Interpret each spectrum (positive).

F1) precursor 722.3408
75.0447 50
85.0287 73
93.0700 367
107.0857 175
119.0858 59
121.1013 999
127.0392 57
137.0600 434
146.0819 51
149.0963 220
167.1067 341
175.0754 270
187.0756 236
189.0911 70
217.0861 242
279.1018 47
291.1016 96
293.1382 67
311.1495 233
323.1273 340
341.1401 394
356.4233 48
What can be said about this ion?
Fragments with one fitting formula: 149.0963 C10H13O+, 137.0600 C8H9O2+, 127.0392 C6H7O3+, 121.1013 C9H13+, 119.0858 C9H11+, 107.0857 C8H11+, 93.0700 C7H9+, 85.0287 C4H5O2+, 75.0447 C3H7O2+. No confident formula. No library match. Retention time: 183 s.

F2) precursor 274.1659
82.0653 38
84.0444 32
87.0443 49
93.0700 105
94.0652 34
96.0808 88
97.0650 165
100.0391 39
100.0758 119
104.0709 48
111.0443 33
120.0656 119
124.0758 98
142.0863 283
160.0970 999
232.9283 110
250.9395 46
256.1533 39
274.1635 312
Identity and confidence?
Likely formula C13H23NO5 ([M+H]+, ion C13H24NO5+). (p = 0.82). Retention time: 120 s.
Peak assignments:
m/z 87.0443 C4H7O2+
m/z 93.0700 C7H9+
m/z 96.0808 C6H10N+
m/z 97.0650 C6H9O+
m/z 100.0758 C5H10NO+
m/z 104.0709 C4H10NO2+
m/z 120.0656 C4H10NO3+
m/z 124.0758 C7H10NO+
m/z 142.0863 C7H12NO2+
m/z 160.0970 C7H14NO3+
m/z 274.1635 C13H24NO5+ precursor

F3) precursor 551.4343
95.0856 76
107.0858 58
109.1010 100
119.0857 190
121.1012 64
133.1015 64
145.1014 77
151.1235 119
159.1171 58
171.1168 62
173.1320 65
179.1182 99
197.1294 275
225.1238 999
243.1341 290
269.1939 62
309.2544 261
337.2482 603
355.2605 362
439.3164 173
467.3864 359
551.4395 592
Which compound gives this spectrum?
Fragments with one fitting formula: 171.1168 C13H15+, 159.1171 C12H15+, 151.1235 C9H15N2+, 145.1014 C11H13+, 133.1015 C10H13+, 121.1012 C9H13+, 119.0857 C9H11+, 109.1010 C8H13+, 107.0858 C8H11+, 95.0856 C7H11+. No confident formula. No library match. Retention time: 359 s.

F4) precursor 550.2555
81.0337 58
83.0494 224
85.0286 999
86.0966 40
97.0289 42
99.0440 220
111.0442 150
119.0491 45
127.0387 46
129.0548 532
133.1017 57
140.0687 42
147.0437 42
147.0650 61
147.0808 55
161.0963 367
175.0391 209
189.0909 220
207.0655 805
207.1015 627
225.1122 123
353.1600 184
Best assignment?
Fragments with one fitting formula: 133.1017 C10H13+, 129.0548 C6H9O3+, 111.0442 C6H7O2+, 99.0440 C5H7O2+, 85.0286 C4H5O2+, 83.0494 C5H7O+, 81.0337 C5H5O+. Ranked ion formulas (unconfirmed): C30H36N3O7+, score 0.38. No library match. Retention time: 164 s.

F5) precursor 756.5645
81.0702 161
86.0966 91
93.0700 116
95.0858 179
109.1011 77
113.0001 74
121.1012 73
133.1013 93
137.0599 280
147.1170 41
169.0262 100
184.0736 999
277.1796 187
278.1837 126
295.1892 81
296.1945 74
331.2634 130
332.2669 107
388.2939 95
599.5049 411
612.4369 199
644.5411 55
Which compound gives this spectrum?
Fragments with one fitting formula: 137.0599 C8H9O2+, 133.1013 C10H13+, 121.1012 C9H13+, 109.1011 C8H13+, 95.0858 C7H11+, 93.0700 C7H9+, 86.0966 C5H12N+, 81.0702 C6H9+. No confident formula. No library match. Retention time: 397 s.

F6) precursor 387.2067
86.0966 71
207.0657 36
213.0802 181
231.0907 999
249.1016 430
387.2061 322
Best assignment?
Ranked ion formulas (unconfirmed): C17H31N4O4S+, score 0.69. Top candidate: [M+H]+ of C17H30N4O4S. Under C17H31N4O4S+: fragment formulas: 249.1016 C8H17N4O3S+, 231.0907 C8H15N4O2S+, 213.0802 C8H13N4OS+, 86.0966 C5H12N+. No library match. Retention time: 169 s.

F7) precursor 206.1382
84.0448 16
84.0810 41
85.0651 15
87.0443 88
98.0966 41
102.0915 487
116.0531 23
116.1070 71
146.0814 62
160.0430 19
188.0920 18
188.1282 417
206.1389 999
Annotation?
Likely formula C9H19NO4 ([M+H]+, ion C9H20NO4+). (p = 0.77). Retention time: 39 s.
Peak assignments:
m/z 84.0810 C5H10N+
m/z 87.0443 C4H7O2+
m/z 98.0966 C6H12N+
m/z 102.0915 C5H12NO+
m/z 116.1070 C6H14NO+
m/z 146.0814 C6H12NO3+
m/z 188.1282 C9H18NO3+
m/z 206.1389 C9H20NO4+ precursor

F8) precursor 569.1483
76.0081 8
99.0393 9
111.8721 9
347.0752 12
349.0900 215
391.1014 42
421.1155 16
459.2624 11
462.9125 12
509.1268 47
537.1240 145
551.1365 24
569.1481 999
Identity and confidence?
Neutral losses: H2O to 551.1365, C2H4O2 to 509.1268. Ranked ion formulas (unconfirmed): C18H34O18P+, score 0.49; C23H30NaO15+, score 0.48. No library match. Retention time: 147 s.

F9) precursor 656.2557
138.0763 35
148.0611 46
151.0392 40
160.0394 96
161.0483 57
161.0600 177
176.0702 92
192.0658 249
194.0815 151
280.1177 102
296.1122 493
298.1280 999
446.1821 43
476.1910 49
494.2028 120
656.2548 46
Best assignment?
Neutral losses: C6H10O5 to 494.2028. Ranked ion formulas (unconfirmed): C30H42NO15+, score 0.85. Top candidate: [M+NH4]+ of C30H38O15. Under C30H42NO15+: fragments: 494.2028 C24H32NO10+, 476.1910 C24H30NO9+, 446.1821 C23H28NO8+, 298.1280 C14H20NO6+, 296.1122 C14H18NO6+, 280.1177 C14H18NO5+, 194.0815 C10H12NO3+, 192.0658 C10H10NO3+, 176.0702 C10H10NO2+, 161.0600 C10H9O2+, 160.0394 C9H6NO2+. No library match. Retention time: 108 s.

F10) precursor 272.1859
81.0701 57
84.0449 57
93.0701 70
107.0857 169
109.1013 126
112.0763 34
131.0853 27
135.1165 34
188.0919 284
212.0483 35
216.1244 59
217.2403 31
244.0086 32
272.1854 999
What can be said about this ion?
Best ion formula, uncertain: C14H26NO4+. (p = 0.80). Retention time: 181 s.
Peak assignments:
m/z 81.0701 C6H9+
m/z 84.0449 C4H6NO+
m/z 93.0701 C7H9+
m/z 107.0857 C8H11+
m/z 109.1013 C8H13+
m/z 112.0763 C6H10NO+
m/z 131.0853 C10H11+
m/z 135.1165 C10H15+
m/z 188.0919 C8H14NO4+
m/z 272.1854 C14H26NO4+ precursor

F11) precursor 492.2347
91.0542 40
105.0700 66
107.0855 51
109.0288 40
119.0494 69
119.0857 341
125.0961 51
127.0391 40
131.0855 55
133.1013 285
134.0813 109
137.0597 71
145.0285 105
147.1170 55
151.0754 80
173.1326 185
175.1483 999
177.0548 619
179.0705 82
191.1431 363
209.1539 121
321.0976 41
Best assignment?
Fragments with one fitting formula: 173.1326 C13H17+, 147.1170 C11H15+, 134.0813 C5H12NO3+, 133.1013 C10H13+, 131.0855 C10H11+, 125.0961 C8H13O+, 119.0857 C9H11+, 107.0855 C8H11+, 105.0700 C8H9+. Ranked ion formulas (unconfirmed): C24H34N3O8+, score 0.49. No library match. Retention time: 125 s.

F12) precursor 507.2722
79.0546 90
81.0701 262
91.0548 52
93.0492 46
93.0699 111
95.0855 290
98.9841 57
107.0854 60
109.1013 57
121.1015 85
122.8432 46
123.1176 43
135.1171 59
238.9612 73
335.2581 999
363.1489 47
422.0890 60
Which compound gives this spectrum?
A weak lead: LPG 18:3, C24H43O9P, [M+H]+. (p = 0.60). Retention time: 288 s.
Peak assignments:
m/z 79.0546 C6H7+
m/z 81.0701 C6H9+
m/z 91.0548 C7H7+
m/z 93.0699 C7H9+
m/z 95.0855 C7H11+
m/z 98.9841 H4O4P+
m/z 107.0854 C8H11+
m/z 109.1013 C8H13+
m/z 121.1015 C9H13+
m/z 123.1176 C9H15+
m/z 135.1171 C10H15+
m/z 335.2581 C21H35O3+

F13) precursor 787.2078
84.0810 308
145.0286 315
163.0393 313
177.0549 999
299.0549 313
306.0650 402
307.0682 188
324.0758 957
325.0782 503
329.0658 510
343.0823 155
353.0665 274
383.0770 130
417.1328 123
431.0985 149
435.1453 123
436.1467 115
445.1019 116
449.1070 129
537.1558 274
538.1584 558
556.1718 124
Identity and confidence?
Fragments with one fitting formula: 84.0810 C5H10N+. Possible markers: 84.0810 (lysine or pipecolate immonium). No confident formula. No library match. Retention time: 152 s.

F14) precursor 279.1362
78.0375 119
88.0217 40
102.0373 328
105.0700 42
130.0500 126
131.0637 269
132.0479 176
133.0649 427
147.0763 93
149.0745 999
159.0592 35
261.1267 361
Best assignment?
Fragments with one fitting formula: 147.0763 C5H11N2O3+, 130.0500 C5H8NO3+. No confident formula. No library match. Retention time: 90 s.

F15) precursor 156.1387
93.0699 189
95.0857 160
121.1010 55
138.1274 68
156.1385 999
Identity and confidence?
Likely formula C9H17NO ([M+H]+, ion C9H18NO+). (p = 0.90). Retention time: 106 s.
Peak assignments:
m/z 93.0699 C7H9+
m/z 95.0857 C7H11+
m/z 121.1010 C9H13+
m/z 138.1274 C9H16N+
m/z 156.1385 C9H18NO+ precursor
Chance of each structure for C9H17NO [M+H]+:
6% 1-azaspiro[4.5]decan-8-ol, OC1CCC2(CCCN2)CC1
3% 1,2,3,4,4a,5,6,7,8,8a-decahydroquinolin-6-ol, OC1CCC2NCCCC2C1
3% OC1CCCC2(CCCN2)C1 (in silico)
88% other

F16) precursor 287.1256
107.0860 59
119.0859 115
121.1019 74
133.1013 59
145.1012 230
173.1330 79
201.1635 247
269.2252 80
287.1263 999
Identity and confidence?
Best ion formula, uncertain: C15H20NaO4+. (p = 0.85). Retention time: 188 s.
Peak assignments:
m/z 107.0860 C8H11+
m/z 119.0859 C9H11+
m/z 121.1019 C9H13+
m/z 133.1013 C10H13+
m/z 145.1012 C11H13+
m/z 173.1330 C13H17+
m/z 287.1263 C15H20NaO4+ precursor
Chance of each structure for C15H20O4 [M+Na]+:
11% Phomenone, C=C(CO)C12OC1C1(C)C(=CC2=O)CCC(O)C1C
89% other

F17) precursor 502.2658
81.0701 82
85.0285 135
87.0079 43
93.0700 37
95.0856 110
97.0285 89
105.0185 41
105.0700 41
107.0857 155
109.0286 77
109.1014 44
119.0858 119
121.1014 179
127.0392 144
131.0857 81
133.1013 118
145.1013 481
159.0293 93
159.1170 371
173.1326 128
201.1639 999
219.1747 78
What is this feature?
Likely formula C24H36O10 ([M+NH4]+, ion C24H40NO10+). (p = 0.83). Retention time: 192 s.
Peak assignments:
m/z 81.0701 C6H9+
m/z 85.0285 C4H5O2+
m/z 87.0079 C3H3O3+
m/z 95.0856 C7H11+
m/z 97.0285 C5H5O2+
m/z 105.0185 C3H5O4+
m/z 105.0700 C8H9+
m/z 107.0857 C8H11+
m/z 109.0286 C6H5O2+
m/z 109.1014 C8H13+
m/z 119.0858 C9H11+
m/z 121.1014 C9H13+
m/z 127.0392 C6H7O3+
m/z 131.0857 C10H11+
m/z 133.1013 C10H13+
m/z 145.1013 C11H13+
m/z 159.0293 C6H7O5+
m/z 159.1170 C12H15+
m/z 173.1326 C13H17+
m/z 201.1639 C15H21+
m/z 219.1747 C15H23O+

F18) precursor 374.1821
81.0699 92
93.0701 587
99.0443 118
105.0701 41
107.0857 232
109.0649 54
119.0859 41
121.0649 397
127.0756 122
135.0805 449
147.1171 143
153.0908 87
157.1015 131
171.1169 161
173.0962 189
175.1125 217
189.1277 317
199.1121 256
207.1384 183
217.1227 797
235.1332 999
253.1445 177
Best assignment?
Likely formula C17H24O8 ([M+NH4]+, ion C17H28NO8+). (p = 0.87). Retention time: 204 s.
Peak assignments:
m/z 81.0699 C6H9+
m/z 93.0701 C7H9+
m/z 99.0443 C5H7O2+
m/z 105.0701 C8H9+
m/z 107.0857 C8H11+
m/z 109.0649 C7H9O+
m/z 119.0859 C9H11+
m/z 121.0649 C8H9O+
m/z 127.0756 C7H11O2+
m/z 135.0805 C9H11O+
m/z 147.1171 C11H15+
m/z 153.0908 C9H13O2+
m/z 157.1015 C12H13+
m/z 171.1169 C13H15+
m/z 173.0962 C12H13O+
m/z 175.1125 C12H15O+
m/z 189.1277 C13H17O+
m/z 199.1121 C14H15O+
m/z 207.1384 C13H19O2+
m/z 217.1227 C14H17O2+
m/z 235.1332 C14H19O3+
m/z 253.1445 C14H21O4+

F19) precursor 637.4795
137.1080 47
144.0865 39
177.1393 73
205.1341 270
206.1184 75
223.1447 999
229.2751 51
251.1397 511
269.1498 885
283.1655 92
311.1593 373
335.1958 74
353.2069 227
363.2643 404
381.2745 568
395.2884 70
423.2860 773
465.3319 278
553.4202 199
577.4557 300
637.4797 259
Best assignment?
Ranked ion formulas (unconfirmed): C36H65N2O7+, score 0.55. Under C36H65N2O7+: main product ions: 553.4202 C31H57N2O6+, 465.3319 C26H45N2O5+, 423.2860 C23H39N2O5+, 381.2745 C21H37N2O4+, 363.2643 C21H35N2O3+, 353.2069 C18H29N2O5+, 335.1958 C18H27N2O4+, 283.1655 C14H23N2O4+, 269.1498 C13H21N2O4+, 251.1397 C13H19N2O3+, 223.1447 C12H19N2O2+, 206.1184 C12H16NO2+, 205.1341 C12H17N2O+, 177.1393 C11H17N2+, 137.1080 C8H13N2+. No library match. Retention time: 360 s.

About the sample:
Organism or sample type: Cucumis melo
Mass spectrometer: Q Exactive
Run details: material: stem 2; treatment: Pseudomonas 1606 and 3610 together
Title: bacterized plants
Tags: Bacterized plants
MassIVE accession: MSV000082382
